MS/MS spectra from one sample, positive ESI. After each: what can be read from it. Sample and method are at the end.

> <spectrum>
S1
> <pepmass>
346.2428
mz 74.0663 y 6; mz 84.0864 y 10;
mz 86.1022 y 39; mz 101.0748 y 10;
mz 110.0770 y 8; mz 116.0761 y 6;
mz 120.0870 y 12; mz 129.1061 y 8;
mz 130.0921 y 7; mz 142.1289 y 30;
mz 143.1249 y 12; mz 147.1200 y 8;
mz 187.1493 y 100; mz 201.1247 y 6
Best ion formula, uncertain: C21H32NO3+. This scan alone may not settle the call. tR 201 s.
Assigned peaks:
  m/z 187.1493 C14H19+

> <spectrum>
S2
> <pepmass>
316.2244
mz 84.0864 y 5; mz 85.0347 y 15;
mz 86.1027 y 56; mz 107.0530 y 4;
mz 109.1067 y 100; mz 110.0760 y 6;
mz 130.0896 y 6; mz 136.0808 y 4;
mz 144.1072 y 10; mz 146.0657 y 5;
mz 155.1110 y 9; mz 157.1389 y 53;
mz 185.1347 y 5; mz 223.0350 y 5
Best ion formula, uncertain: C15H30N3O4+. This scan alone may not settle the call. Some main peaks are unassigned, so the spectrum may be mixed. tR 203 s.

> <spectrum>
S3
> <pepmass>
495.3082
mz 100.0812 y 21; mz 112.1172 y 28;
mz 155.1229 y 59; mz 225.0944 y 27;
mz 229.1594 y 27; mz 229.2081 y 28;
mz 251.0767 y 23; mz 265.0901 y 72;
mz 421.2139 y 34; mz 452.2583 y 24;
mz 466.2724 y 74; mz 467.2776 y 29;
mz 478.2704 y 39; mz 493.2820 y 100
Formula: undetermined. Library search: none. tR 205 s.

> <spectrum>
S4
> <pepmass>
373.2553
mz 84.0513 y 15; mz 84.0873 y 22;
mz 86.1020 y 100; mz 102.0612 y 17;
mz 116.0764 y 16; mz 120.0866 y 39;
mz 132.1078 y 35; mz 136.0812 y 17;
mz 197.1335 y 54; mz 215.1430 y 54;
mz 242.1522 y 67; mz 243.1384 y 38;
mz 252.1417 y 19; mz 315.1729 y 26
Formula: undetermined. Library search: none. tR 206 s.

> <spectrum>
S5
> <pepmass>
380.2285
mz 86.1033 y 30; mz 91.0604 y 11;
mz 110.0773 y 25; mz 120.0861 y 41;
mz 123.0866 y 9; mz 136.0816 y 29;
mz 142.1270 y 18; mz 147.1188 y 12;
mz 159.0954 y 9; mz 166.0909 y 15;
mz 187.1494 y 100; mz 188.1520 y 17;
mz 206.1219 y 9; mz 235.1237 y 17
Formula: undetermined. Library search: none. tR 214 s.

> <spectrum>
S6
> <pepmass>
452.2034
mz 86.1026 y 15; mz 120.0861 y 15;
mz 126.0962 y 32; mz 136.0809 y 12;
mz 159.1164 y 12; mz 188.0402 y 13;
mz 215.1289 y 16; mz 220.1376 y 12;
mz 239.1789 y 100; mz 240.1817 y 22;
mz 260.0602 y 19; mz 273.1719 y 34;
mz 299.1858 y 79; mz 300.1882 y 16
Ranked ion formulas (unconfirmed): C25H30N3O3S+, score 0.16. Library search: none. tR 216 s.

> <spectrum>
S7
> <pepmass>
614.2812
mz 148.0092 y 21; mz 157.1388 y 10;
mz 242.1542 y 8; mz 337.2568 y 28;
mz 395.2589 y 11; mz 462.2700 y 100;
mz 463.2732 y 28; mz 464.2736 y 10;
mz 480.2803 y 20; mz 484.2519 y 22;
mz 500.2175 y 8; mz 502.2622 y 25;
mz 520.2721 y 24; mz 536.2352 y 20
Best ion formula, uncertain: C33H41N3NaO7+. This ion alone may not settle the call. tR 251 s.
Assigned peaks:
  m/z 536.2352 C27H35N3NaO7+ (C6H6 lost)
  m/z 337.2568 C24H33O+

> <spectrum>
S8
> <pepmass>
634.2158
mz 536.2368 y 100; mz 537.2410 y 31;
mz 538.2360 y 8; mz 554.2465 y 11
Best ion formula, uncertain: C26H45KNO10S2+. This ion alone may not settle the call. tR 253 s.

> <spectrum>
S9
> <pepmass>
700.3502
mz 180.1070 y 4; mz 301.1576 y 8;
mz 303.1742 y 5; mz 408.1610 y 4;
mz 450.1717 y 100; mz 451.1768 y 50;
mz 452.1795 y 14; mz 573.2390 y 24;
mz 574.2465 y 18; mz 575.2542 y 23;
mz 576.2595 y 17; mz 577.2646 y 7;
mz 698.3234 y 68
Formula: undetermined. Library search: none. tR 260 s.

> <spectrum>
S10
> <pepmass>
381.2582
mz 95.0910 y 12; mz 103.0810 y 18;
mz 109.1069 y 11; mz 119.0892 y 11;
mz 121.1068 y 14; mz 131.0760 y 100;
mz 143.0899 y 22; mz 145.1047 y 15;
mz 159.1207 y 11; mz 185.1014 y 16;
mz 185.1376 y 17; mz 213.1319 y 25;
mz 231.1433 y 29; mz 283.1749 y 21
Ranked ion formulas (unconfirmed): C21H37N2O2S+, score 0.14. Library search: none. tR 269 s.

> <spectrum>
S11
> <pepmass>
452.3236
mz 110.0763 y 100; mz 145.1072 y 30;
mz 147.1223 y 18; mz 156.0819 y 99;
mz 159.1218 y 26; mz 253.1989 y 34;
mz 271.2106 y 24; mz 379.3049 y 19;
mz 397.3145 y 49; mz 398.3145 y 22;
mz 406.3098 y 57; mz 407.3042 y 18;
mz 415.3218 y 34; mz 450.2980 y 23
Losses from the precursor: CH3NO to 407.3042. Low-mass fragments fit 156.0819 C11H10N+. Formula: undetermined. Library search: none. tR 277 s.

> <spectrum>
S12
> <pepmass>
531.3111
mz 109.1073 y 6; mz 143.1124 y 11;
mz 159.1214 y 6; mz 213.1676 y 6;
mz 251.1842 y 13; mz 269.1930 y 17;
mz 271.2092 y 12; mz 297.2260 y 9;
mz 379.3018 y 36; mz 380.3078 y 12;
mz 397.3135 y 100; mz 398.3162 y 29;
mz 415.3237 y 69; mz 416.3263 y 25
Best ion formula, uncertain: C27H48O8P+. This scan alone may not settle the call. tR 287 s.

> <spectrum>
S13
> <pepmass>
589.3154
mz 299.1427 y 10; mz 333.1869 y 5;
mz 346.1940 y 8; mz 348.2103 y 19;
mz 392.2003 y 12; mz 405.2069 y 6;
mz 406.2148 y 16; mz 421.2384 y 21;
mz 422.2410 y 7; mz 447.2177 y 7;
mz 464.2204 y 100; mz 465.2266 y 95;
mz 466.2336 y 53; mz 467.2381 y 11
Ranked ion formulas (unconfirmed): C31H45N2O9+, score 0.17. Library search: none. tR 294 s.

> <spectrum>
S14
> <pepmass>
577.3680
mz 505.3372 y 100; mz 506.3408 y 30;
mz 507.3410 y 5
Ranked ion formulas (unconfirmed): C33H54O6P+, score 0.19. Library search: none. tR 331 s.

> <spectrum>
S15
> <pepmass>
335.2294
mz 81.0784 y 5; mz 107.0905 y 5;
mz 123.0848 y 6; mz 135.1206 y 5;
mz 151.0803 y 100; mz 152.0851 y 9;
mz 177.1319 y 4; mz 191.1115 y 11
Ranked ion formulas (unconfirmed): C17H35O4S+, score 0.19. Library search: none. tR 364 s.

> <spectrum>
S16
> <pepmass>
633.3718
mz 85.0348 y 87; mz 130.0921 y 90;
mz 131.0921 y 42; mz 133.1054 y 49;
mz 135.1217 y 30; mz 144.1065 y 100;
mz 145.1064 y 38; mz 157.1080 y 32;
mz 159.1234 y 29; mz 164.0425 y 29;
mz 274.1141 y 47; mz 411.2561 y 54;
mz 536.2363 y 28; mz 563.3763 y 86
Formula: undetermined. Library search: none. tR 367 s.

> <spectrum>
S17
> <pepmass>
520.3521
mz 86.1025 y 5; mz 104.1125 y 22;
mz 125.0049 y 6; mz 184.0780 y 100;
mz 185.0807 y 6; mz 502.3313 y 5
Ranked ion formulas (unconfirmed): C26H50NO9+, score 0.20. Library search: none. tR 388 s.

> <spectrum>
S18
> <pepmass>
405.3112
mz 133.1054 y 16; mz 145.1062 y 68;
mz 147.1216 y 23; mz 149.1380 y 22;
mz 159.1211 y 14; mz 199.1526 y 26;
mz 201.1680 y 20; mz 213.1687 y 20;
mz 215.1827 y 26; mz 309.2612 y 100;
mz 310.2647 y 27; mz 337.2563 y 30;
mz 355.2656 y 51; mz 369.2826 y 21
Best ion formula, uncertain: C27H42NaO+. This ion alone may not settle the call. Some main peaks are unassigned, so the spectrum may be mixed. tR 409 s.

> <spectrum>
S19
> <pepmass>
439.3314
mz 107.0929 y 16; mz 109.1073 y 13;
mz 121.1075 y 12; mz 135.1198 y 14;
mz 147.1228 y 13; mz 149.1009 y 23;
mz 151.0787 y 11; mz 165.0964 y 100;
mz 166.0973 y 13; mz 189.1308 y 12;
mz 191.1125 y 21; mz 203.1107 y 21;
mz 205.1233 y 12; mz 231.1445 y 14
Formula: undetermined. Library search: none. tR 420 s.

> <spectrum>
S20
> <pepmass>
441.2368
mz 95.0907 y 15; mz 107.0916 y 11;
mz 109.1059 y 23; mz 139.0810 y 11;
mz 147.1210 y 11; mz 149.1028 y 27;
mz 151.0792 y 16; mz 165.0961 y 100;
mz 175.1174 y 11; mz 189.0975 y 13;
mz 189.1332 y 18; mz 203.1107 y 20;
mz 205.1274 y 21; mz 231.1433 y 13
Formula: undetermined. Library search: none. tR 422 s.

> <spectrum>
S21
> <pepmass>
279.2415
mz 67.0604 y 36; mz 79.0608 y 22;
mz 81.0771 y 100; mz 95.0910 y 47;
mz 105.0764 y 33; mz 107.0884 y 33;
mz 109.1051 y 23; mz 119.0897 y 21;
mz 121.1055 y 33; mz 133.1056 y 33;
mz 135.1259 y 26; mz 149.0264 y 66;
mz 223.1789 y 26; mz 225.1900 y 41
Losses from the precursor: C4H8 to 223.1789. Formula: undetermined. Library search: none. tR 430 s.

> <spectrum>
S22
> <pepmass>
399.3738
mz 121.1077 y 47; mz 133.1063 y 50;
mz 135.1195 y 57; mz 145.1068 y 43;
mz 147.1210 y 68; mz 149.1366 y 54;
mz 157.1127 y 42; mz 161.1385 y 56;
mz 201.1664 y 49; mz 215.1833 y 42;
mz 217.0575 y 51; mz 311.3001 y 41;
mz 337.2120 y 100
Best ion formula, uncertain: C27H47N2+. This scan alone may not settle the call. tR 465 s.

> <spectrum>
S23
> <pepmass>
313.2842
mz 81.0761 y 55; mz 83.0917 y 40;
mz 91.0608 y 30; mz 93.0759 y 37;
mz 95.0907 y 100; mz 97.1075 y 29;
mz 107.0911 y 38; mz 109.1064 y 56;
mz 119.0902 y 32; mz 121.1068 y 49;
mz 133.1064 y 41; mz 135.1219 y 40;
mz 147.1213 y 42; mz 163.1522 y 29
Best ion formula, uncertain: C18H37N2O2+. This scan alone may not settle the call. Some main peaks are unassigned, so the spectrum may be mixed. tR 466 s.

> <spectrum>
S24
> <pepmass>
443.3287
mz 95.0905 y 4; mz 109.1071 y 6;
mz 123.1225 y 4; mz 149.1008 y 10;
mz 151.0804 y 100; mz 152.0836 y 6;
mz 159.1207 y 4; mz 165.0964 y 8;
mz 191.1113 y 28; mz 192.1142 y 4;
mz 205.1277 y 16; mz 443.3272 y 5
Ranked ion formulas (unconfirmed): C24H47N2O3S+, score 0.17. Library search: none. tR 474 s.

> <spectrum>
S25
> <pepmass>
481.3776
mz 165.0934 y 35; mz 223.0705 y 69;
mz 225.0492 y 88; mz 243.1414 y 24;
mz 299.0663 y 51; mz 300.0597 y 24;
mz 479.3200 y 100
Likely siloxane background ion. tR 475 s.

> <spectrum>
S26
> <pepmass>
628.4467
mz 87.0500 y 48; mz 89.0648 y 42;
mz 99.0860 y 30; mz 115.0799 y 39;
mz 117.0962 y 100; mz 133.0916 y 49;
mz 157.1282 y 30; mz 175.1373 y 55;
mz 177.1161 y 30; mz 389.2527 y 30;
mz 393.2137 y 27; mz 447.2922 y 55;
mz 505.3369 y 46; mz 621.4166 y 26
Likely siloxane background ion. This scan alone may not settle the call. tR 542 s.

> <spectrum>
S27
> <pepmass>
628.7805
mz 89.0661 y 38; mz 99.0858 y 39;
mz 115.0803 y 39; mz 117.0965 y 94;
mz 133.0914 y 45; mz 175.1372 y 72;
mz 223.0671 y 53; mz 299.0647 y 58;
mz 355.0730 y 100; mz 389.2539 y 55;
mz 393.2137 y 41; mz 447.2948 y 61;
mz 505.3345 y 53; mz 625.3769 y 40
Likely siloxane background ion. This scan alone may not settle the call. tR 543 s.

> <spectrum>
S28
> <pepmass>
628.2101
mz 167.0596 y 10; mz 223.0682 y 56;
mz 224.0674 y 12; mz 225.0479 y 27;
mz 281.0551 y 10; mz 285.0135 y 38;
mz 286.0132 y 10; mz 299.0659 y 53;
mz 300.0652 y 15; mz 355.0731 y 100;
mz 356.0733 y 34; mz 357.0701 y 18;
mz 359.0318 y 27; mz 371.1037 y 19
Likely siloxane background ion. tR 545 s.

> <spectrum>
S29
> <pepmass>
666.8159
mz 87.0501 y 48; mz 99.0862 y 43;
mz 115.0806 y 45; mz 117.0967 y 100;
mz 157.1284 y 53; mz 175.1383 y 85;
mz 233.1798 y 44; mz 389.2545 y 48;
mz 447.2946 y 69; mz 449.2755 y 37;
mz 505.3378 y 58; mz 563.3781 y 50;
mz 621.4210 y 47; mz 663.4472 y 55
Likely inorganic or metal-containing ion. This scan alone may not settle the call. tR 604 s.

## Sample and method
Sample origin: Mus musculus
Acquired on: impact
Study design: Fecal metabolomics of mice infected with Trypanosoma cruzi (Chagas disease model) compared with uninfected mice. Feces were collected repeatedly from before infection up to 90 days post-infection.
Sample: treatment: Trypanosoma cruzi infection (CL+Luc); material: feces; latitude and longitude as deposited: 32.84 N, 117.26 W; infection phase: post; method: LC-MS C18 positive ESI, maXis Impact; health: Chagas disease (infected); extract: 50% methanol; time: day 3 post-infection
